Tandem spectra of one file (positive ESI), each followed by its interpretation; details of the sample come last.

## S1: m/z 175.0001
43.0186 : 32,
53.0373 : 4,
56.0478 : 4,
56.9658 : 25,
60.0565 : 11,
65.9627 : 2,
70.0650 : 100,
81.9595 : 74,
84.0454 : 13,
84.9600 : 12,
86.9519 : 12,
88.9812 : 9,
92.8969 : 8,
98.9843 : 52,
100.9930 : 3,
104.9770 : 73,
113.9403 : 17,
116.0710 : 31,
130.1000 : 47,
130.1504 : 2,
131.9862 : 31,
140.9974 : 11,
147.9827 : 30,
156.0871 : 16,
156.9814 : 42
No confident match or formula. Retention 1.5 min.

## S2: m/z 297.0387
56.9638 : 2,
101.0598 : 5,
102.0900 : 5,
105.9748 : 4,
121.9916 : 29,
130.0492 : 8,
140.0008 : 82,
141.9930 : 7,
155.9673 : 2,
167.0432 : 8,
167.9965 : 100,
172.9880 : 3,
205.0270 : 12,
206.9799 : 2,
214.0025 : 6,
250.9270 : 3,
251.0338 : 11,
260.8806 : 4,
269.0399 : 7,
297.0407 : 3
Formula candidates: C8H13N2O8S+ 0.44. Precursor loses CH2O2 to 251.0338, C5H7NO3 to 167.9965. Fragments with one fitting formula: 130.0492 C5H8NO3+, 101.0598 C5H9O2+. Retention 1.5 min.

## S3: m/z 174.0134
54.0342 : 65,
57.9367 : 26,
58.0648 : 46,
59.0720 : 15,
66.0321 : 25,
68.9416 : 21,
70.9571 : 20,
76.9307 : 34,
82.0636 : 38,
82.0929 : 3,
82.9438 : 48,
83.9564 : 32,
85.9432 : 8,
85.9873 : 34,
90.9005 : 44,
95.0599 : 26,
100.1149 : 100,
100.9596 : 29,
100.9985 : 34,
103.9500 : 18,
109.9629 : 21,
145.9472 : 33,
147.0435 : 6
Unassigned. Retention 1.6 min.

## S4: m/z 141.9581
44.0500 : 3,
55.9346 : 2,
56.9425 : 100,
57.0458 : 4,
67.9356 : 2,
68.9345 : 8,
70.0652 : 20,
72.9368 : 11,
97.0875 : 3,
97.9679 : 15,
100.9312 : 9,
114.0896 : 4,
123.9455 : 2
Reads as inorganic or metal-containing ion. Estimated probability 0.80. Retention 1.6 min.

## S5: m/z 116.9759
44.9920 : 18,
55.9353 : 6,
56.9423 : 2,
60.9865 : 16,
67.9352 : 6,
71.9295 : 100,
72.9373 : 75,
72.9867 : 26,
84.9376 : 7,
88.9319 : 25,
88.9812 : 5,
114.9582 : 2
Reads as inorganic or metal-containing ion. Estimated probability 0.80. Retention 1.6 min.

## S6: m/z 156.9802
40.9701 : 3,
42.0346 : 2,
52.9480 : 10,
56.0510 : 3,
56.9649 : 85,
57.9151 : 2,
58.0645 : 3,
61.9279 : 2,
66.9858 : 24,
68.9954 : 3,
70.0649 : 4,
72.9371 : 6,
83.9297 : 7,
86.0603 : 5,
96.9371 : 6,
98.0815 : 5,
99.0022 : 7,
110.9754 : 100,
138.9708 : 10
Reads as inorganic or metal-containing ion. Estimated probability 0.80. Retention 1.7 min.

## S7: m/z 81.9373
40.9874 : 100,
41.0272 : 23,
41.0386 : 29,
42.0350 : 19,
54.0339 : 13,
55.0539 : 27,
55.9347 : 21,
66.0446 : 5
Not annotated. Retention 1.7 min.

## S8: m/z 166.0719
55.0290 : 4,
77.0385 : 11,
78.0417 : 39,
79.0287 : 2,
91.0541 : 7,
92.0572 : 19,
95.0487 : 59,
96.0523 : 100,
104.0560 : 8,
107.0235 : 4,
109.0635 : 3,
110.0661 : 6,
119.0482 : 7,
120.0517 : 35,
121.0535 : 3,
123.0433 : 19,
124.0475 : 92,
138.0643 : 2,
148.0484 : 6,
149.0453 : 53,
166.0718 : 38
Ion C6H8N5O+, likely [M+H]+ of C6H7N5O; structure open. Much of the strong signal is not assigned to this ion. Retention 1.7 min.

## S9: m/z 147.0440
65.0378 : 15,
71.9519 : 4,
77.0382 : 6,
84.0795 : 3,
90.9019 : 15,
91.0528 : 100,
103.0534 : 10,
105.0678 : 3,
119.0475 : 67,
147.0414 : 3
The ion is C9H7O2+. A better scan would help confirm this. Retention 1.8 min.

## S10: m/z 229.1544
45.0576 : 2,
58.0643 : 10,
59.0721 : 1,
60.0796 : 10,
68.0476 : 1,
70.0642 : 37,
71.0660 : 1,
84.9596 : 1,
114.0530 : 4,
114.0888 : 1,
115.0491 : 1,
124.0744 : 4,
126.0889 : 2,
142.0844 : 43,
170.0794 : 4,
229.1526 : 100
Tentative composition C11H21N2O3+. This spectrum alone may not be enough to confirm it. Retention 1.8 min.

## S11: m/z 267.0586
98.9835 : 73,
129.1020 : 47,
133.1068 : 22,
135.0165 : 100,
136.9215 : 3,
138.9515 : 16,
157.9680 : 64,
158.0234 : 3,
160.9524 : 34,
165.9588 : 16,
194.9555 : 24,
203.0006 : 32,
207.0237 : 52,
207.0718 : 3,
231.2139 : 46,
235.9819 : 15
Precursor loses C5H8O4 to 135.0165. Retention 1.9 min.

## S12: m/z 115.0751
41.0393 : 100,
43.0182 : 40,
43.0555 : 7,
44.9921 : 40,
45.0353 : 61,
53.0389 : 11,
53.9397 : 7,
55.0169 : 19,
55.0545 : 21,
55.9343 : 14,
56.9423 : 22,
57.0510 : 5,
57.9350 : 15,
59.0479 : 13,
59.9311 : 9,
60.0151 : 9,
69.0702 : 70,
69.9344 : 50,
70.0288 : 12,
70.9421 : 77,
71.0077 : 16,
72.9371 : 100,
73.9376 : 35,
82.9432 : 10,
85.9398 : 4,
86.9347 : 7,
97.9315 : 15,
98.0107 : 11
Ion C6H11O2+, likely [M+H]+ of C6H10O2; structure open. Much of the strong signal is not assigned to this ion. Retention 1.9 min.

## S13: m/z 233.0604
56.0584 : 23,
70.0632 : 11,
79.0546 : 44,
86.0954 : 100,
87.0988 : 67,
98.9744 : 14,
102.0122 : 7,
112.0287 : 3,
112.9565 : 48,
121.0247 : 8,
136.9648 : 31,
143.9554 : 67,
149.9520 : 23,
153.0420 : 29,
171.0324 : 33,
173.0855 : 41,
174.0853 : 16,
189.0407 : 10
Fragments with one fitting formula: 79.0546 C6H7+. Retention 2.0 min.

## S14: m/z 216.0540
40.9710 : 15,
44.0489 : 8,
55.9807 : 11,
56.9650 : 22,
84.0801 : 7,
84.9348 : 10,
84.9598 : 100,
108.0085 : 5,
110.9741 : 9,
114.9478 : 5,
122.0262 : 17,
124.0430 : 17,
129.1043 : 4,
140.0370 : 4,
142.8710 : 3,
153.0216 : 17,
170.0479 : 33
Precursor loses CH2O2 to 170.0479. Fragments with one fitting formula: 84.0801 C5H10N+, 44.0489 C2H6N+. Retention 2.1 min.

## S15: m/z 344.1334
70.0638 : 8,
85.0295 : 6,
97.0258 : 13,
108.0455 : 8,
119.0491 : 10 = C8H7O+,
127.0387 : 16 = C6H7O3+,
136.0772 : 15,
136.9238 : 6,
143.0583 : 10,
145.0479 : 7,
148.0749 : 13 = C9H10NO+ loss of C6H12O7,
152.0208 : 9,
165.0538 : 31 = C9H9O3+ loss of C6H13NO5,
182.0811 : 56 = C9H12NO3+ loss of C6H10O5,
184.0611 : 6,
194.0805 : 28 = C10H12NO3+ loss of C5H10O5,
197.0207 : 6,
214.0813 : 10,
246.1134 : 7,
258.0414 : 7,
260.0889 : 15 = C11H16O7+•,
262.1038 : 9,
280.1170 : 64 = C14H18NO5+ loss of CH2O2 + H2O,
298.1256 : 7,
300.0272 : 8,
308.1112 : 100 = C15H18NO6+ loss of 2 H2O,
309.1122 : 12,
326.1230 : 84 = C15H20NO7+ loss of H2O
[M+H]+ of C15H21NO8; probably N-Fructosyl tyrosine, O=C(O)C(Cc1ccc(O)cc1)NCC1(O)OC(CO)C(O)C1O or a near isomer. Class: Carboxylic acids and derivatives. Estimated probability 0.72. Retention 2.1 min.
Chance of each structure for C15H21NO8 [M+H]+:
N-(1-deoxy-fructopyranos-1-yl)-tyrosine betaine, O=C(O)C(Cc1ccc(O)cc1)NCC1(O)OCC(O)C(O)C1O (0.15)
N-Fructosyl tyrosine, O=C(O)C(Cc1ccc(O)cc1)NCC1(O)OC(CO)C(O)C1O (0.11)
O=C(O)C(Cc1ccc(O)cc1)NCC(=O)C(O)C(O)C(O)CO (0.03)
other (0.71)

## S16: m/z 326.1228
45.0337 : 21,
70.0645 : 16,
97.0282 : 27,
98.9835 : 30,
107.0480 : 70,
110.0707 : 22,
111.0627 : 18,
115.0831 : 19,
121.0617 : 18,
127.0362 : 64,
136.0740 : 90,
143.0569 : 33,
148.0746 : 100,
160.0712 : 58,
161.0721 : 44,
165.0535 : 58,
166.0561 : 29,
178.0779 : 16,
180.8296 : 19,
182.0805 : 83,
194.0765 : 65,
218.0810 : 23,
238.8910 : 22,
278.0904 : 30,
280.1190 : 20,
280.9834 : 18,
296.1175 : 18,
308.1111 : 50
Tentative composition C15H20NO7+. Retention 2.1 min.

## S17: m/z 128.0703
43.0285 : 2,
43.0400 : 4,
44.0498 : 6 = C2H6N+ loss of C4H4O2,
51.9400 : 10,
54.9466 : 22,
55.0546 : 100 = C4H7+ loss of C2H3NO2,
55.9343 : 4,
55.9458 : 8,
56.0492 : 6 = C3H6N+ loss of C3H4O2,
56.9424 : 4,
57.0686 : 5,
57.9346 : 21,
58.9427 : 33,
60.0023 : 3,
67.9339 : 3,
68.0524 : 9,
70.0644 : 16 = C4H8N+ loss of C2H2O2,
71.9290 : 10,
72.9360 : 6,
80.0485 : 7 = C5H6N+ loss of CH4O2,
82.0648 : 64 = C5H8N+ loss of CH2O2,
82.9334 : 11,
84.9454 : 6,
86.9357 : 8,
94.0400 : 7,
98.9603 : 22,
99.9291 : 6,
111.0009 : 10
Ion C6H10NO2+, likely [M+H]+ of C6H9NO2; structure open. Estimated probability 0.70. Retention 2.1 min.

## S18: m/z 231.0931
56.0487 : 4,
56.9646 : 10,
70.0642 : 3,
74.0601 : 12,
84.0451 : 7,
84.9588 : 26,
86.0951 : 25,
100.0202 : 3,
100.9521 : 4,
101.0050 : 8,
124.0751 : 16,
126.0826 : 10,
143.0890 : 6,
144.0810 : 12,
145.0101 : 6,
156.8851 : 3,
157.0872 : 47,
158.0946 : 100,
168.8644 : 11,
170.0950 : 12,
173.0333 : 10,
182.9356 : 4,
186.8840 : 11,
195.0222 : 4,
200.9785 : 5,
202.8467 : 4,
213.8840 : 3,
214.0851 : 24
Fragments with one fitting formula: 74.0601 C3H8NO+. Retention 2.2 min.

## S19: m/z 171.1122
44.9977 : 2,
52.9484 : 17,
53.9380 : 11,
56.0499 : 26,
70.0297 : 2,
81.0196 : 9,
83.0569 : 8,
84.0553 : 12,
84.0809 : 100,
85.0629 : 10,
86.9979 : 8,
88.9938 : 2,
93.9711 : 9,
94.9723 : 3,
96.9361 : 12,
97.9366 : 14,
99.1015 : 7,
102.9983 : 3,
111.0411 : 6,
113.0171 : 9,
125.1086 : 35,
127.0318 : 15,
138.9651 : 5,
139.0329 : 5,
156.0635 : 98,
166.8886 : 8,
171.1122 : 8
Ion C8H15N2O2+, likely [M+H]+ of C8H14N2O2; structure open. Much of the strong signal is not assigned to this ion. Retention 2.2 min.

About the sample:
Organism or sample type: Homo sapiens
MS platform: 6545 Q-TOF LC/MS
Study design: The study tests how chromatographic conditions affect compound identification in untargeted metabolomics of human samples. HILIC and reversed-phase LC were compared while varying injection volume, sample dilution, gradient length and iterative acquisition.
Dose: 5 uL injection
Method: reversed-phase LC
Project: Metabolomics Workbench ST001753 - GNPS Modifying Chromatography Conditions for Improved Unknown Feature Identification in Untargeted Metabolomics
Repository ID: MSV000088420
